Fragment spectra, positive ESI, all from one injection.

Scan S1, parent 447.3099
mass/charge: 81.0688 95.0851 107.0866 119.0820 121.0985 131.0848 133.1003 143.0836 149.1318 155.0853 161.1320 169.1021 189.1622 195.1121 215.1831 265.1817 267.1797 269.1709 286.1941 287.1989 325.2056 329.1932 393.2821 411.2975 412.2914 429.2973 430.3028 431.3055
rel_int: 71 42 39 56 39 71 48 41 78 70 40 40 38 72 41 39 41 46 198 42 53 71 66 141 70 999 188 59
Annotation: Best ion formula, uncertain: C27H43O5+. (p = 0.55). Observed at 3.4 min.
Annotated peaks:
- 429.2973: C27H41O4+ loss of H2O
- 286.1941: C19H26O2+•
- 161.1320: C12H17+
- 155.0853: C12H11+
- 149.1318: C11H17+
- 133.1003: C10H13+
- 131.0848: C10H11+
- 95.0851: C7H11+
- 81.0688: C6H9+
Candidates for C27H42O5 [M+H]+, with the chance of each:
- CC(CCC(=O)O)C1CCC2(C)C3C(=O)CC4C(C)(C)C(O)CCC4(C)C3C(=O)CC12C: 19%
- CC1CCC2(OC1)OC1CC3C4CCC5CC(O)CCC5(C)C4C(=O)C(O)C3(C)C1C2C: 7%
- something else: 74%

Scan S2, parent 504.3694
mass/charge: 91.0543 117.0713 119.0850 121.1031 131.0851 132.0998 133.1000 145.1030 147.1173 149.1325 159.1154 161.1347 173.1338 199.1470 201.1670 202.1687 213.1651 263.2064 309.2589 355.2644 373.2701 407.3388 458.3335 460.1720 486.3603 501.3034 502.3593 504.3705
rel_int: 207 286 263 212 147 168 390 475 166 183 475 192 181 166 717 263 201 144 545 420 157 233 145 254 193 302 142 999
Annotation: Best ion formula, uncertain: C30H50NO5+. Observed at 3.7 min.

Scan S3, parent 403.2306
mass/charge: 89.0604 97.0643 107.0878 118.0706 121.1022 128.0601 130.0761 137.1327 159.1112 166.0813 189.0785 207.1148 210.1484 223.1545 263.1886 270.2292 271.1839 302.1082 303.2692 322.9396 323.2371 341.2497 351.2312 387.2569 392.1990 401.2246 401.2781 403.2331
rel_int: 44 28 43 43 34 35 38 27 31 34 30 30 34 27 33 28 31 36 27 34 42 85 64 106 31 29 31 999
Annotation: Small ions: 137.1327 C10H17+, 89.0604 C4H9O2+. Commonly read as 89.0604 (polyethylene glycol unit), though other structures fit. Observed at 2.9 min.

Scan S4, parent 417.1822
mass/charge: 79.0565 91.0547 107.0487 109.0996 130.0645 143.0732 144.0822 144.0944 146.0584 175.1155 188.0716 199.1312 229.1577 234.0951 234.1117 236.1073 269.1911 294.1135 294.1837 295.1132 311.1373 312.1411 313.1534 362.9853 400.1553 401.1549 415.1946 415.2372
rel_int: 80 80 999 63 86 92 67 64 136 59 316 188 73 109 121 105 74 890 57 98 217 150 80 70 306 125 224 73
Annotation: C25H25N2O4+; most likely C25H24N2O4 as [M+H]+. No structure assigned. (p = 0.87). Observed at 2.8 min.
Annotated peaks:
- 400.1553: C25H22NO4+ loss of NH3
- 313.1534: C18H21N2O3+
- 311.1373: C18H19N2O3+
- 295.1132: C22H15O+
- 294.1135: C18H16NO3+
- 236.1073: C16H14NO+
- 234.1117: C13H16NO3+
- 188.0716: C11H10NO2+
- 130.0645: C9H8N+
- 107.0487: C7H7O+
- 91.0547: C7H7+

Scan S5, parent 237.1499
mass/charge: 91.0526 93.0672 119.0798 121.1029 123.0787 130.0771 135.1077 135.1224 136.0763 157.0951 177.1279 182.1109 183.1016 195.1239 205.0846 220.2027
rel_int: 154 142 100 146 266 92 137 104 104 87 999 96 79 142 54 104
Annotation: Ion formula C14H21O3+; adduct and structure open. This scan alone may not settle the call. Observed at 3.1 min.

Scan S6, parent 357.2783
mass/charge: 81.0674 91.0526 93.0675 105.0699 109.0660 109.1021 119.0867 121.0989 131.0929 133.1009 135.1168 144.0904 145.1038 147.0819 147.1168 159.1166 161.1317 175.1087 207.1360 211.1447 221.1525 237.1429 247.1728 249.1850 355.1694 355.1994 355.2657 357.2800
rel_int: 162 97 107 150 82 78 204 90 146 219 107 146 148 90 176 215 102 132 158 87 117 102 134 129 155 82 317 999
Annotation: Ion formula C24H37O2+; adduct and structure open. Observed at 3.0 min.

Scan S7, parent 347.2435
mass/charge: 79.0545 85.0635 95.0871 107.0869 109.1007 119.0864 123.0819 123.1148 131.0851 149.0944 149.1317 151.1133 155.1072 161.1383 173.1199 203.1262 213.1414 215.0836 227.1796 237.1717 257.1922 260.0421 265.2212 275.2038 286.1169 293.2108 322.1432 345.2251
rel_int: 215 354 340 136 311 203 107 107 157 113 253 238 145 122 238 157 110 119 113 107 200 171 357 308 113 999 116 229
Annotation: C18H35O6+; most likely C18H34O6 as [M+H]+. No structure assigned. Observed at 3.0 min.

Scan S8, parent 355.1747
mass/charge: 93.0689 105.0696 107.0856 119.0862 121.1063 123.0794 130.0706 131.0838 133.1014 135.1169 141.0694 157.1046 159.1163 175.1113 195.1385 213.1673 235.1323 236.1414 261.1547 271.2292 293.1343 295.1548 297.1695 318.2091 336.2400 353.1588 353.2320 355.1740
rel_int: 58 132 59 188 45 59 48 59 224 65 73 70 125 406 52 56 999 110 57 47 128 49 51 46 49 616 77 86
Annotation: C18H27O7+; most likely C18H26O7 as [M+H]+. No structure assigned. (p = 0.88). Observed at 2.9 min.
Annotated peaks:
- 355.1740: C18H27O7+ precursor
- 297.1695: C16H25O5+ loss of C2H2O2
- 295.1548: C16H23O5+ loss of C2H4O2
- 236.1414: C14H20O3+•
- 235.1323: C14H19O3+
- 195.1385: C12H19O2+
- 175.1113: C12H15O+
- 159.1163: C12H15+
- 141.0694: C11H9+
- 135.1169: C10H15+
- 133.1014: C10H13+
- 123.0794: C8H11O+
- 119.0862: C9H11+
- 107.0856: C8H11+
- 105.0696: C8H9+
- 93.0689: C7H9+
Candidates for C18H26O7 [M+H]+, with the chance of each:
- CC(=O)OCC(OC(C)=O)C(OC(C)=O)C1CC(C)=C(C)CC1C=O: 19%
- something else: 81%

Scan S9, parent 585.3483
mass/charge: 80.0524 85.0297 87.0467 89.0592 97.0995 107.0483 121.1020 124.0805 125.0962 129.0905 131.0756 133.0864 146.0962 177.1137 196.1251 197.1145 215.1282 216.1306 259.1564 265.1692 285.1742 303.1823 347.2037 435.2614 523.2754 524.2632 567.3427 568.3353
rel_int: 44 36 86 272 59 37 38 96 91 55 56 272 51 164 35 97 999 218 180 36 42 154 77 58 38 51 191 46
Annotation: C27H53O13+; most likely C27H52O13 as [M+H]+. No structure assigned. This scan alone may not settle the call. (p = 0.88). Observed at 2.8 min.
Annotated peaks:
- 435.2614: C21H39O9+
- 347.2037: C17H31O7+
- 215.1282: C11H19O4+
- 133.0864: C6H13O3+
- 129.0905: C7H13O2+
- 125.0962: C8H13O+
- 89.0592: C4H9O2+
Candidates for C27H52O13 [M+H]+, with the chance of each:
- O=C(O)CCCCCCCC(=O)OCCOCCOCCOCCOCCOCCOCCOCCOCCO (in silico): 7%
- O=C(CCCCCCCC(=O)OCCOCCOCCOCCOCCO)OCCOCCOCCOCCO (in silico): 7%
- something else: 86%

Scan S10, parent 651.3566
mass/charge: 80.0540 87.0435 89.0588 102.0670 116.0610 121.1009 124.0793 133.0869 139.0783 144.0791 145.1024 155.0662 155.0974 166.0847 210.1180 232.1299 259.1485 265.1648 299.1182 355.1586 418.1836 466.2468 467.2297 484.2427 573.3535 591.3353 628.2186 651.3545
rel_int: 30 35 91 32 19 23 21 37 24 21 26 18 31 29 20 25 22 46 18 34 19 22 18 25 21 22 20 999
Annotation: Ion formula C29H56NaO14+; adduct and structure open. This ion alone may not settle the call. Observed at 2.8 min.

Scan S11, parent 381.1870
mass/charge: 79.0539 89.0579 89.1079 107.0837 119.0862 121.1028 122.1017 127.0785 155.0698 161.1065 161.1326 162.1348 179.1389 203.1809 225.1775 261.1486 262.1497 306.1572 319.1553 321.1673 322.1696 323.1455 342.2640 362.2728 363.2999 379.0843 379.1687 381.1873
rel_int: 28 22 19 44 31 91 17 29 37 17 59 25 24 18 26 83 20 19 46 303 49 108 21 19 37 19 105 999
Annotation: C18H30NaO7+; most likely C18H30O7 as [M+Na]+. No structure assigned. This scan alone may not settle the call. (p = 0.92). Observed at 3.2 min.
Annotated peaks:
- 381.1873: C18H30NaO7+ precursor
- 323.1455: C15H24NaO6+ loss of C3H6O
- 321.1673: C16H26NaO5+ loss of C2H4O2
- 261.1486: C16H21O3+
- 161.1326: C12H17+
- 155.0698: C8H11O3+
- 119.0862: C9H11+
- 79.0539: C6H7+
Candidates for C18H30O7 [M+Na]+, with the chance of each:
- 2-[6-(2,4-diacetyloxybutyl)-3-methyloxan-2-yl]ethyl acetate, CC(=O)OCCC(CC1CCC(C)C(CCOC(C)=O)O1)OC(C)=O: 14%
- something else: 86%

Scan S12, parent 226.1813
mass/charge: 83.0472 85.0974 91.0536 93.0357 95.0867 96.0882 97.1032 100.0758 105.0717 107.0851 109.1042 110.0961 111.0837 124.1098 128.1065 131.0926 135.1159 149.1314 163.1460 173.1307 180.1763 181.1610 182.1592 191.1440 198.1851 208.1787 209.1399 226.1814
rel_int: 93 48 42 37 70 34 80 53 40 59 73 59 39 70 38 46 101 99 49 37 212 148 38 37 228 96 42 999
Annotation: Best ion formula, uncertain: C13H24NO2+. Observed at 3.0 min.

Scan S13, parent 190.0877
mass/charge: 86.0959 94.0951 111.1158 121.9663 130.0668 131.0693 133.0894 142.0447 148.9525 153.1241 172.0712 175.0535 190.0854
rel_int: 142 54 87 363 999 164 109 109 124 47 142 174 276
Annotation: C11H12NO2+; most likely C11H11NO2 as [M+H]+. No structure assigned. Much of the strong signal is not assigned to this ion. Observed at 2.8 min.

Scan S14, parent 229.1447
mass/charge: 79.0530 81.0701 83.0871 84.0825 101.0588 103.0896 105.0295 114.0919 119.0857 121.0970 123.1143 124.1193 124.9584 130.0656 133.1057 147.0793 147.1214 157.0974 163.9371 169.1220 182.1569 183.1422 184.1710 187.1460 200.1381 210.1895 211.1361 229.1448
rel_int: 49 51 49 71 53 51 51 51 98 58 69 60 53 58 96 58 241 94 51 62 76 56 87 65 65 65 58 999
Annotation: Neutral losses: C2H4O2 to 169.1220, C6H10O4 to 83.0871. Small ions: 130.0656 C9H8N+, 81.0701 C6H9+. Commonly read as 130.0656 (indole methylene), though other structures fit. Observed at 2.8 min.

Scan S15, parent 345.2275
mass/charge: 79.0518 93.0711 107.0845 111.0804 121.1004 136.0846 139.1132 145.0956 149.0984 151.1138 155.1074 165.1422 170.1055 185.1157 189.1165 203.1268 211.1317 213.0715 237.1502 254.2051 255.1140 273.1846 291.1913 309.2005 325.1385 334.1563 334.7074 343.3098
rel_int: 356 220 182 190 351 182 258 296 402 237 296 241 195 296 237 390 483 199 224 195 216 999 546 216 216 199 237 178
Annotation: Small ions: 155.1074 C9H15O2+, 121.1004 C9H13+. Observed at 2.9 min.

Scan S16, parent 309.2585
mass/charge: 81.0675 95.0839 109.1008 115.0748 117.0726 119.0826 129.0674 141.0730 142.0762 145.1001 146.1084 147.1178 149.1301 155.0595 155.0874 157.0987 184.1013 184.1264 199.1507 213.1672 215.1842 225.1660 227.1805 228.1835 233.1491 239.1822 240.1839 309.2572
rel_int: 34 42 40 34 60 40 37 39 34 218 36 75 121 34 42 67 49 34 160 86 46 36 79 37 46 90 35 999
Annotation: Small ions: 147.1178 C11H15+, 109.1008 C8H13+. Observed at 3.6 min.

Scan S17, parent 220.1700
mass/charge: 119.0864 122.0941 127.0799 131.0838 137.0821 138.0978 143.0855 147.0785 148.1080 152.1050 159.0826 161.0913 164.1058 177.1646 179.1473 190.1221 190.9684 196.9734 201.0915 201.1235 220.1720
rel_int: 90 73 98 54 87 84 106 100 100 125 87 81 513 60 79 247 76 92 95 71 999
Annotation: Formula candidates: C14H22NO+ 0.33. Neutral losses: HNCO to 177.1646, C4H8 to 164.1058. Small ions: 119.0864 C9H11+. Observed at 3.2 min.

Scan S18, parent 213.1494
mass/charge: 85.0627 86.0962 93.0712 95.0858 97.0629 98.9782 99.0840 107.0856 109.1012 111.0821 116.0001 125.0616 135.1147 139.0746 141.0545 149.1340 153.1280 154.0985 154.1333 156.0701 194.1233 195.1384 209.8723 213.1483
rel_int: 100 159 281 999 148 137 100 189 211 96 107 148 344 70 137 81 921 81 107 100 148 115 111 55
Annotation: Neutral losses: H2O to 195.1384, C2H4O2 to 153.1280. Small ions: 153.1280 C10H17O+, 109.1012 C8H13+, 107.0856 C8H11+, 95.0858 C7H11+. Observed at 3.0 min.

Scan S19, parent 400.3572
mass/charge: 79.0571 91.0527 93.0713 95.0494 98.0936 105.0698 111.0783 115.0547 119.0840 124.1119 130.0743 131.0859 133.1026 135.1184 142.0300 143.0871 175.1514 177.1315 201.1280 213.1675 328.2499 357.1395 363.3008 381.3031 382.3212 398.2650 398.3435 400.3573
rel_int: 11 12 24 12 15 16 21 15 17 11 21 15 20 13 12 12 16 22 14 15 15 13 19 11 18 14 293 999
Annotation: Best ion formula, uncertain: C27H46NO+. This scan alone may not settle the call. Observed at 3.4 min.

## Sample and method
Species: Homo sapiens
MS platform: maXis
Material: feces (swab extract)
Extract: 90% ethanol
Dataset: AMG 500 09202016
